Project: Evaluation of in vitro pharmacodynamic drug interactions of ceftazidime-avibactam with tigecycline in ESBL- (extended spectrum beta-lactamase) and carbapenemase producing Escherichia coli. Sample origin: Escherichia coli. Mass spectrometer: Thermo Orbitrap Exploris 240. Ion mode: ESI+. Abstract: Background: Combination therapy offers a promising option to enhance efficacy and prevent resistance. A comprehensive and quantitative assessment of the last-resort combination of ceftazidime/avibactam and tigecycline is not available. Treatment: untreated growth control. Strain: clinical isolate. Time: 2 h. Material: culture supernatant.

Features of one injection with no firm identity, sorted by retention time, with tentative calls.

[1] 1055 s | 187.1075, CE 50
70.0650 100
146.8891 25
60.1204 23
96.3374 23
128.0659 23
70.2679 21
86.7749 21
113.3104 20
Likely formula C8H14N2O3 ([M+H]+, ion C8H15N2O3+). Some main peaks are unassigned, so the spectrum may be mixed.

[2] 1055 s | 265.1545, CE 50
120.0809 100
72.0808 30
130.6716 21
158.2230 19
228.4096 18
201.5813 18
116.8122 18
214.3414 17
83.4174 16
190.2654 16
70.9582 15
Tentative composition C14H21N2O3+. Some main peaks are unassigned, so the spectrum may be mixed.

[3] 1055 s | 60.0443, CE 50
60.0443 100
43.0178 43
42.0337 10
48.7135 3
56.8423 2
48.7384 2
[M+H]+ of C2H5NO, probably Acetamide, CC(N)=O. Likely class: Carboximidic acids and derivatives. Estimated probability 0.81.
Possible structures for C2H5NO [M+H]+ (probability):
  Acetamide, CC(N)=O: 0.81
  something else: 0.19
Peak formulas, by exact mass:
  60.0443 C2H6NO+ (precursor)
  43.0178 C2H3O+ (loss of NH3)
  42.0337 C2H4N+ (loss of H2O)

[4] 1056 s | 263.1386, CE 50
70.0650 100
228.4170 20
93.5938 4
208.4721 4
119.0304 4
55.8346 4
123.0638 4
Tentative composition C14H19N2O3+. Estimated probability 0.52.
Possible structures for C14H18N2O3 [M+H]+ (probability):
  Prolylyphenylalanine, O=C(O)C(Cc1ccccc1)NC(=O)C1CCCN1: 0.29
  something else: 0.71
Peak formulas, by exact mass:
  70.0650 C4H8N+ (loss of C10H11NO3)

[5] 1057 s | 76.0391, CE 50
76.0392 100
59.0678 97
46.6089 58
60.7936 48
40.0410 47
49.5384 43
Tentative composition C2H6NO2+. A better scan would help confirm this. Some main peaks are unassigned, so the spectrum may be mixed.

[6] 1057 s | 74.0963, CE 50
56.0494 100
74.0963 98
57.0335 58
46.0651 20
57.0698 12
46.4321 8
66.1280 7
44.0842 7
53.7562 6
Likely formula C4H11N ([M+H]+, ion C4H12N+). The spectrum may be mixed.

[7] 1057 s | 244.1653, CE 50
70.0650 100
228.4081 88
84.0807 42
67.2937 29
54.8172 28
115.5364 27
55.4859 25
Likely formula C11H21N3O3 ([M+H]+, ion C11H22N3O3+). Some main peaks are unassigned, so the spectrum may be mixed.

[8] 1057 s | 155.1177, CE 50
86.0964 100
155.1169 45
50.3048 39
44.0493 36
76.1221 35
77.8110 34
Likely formula C8H14N2O ([M+H]+, ion C8H15N2O+). Estimated probability 0.83.
Peak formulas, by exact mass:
  155.1169 C8H15N2O+ (precursor)
  86.0964 C5H12N+ (loss of C3H3NO)
  44.0493 C2H6N+ (loss of C6H9NO)
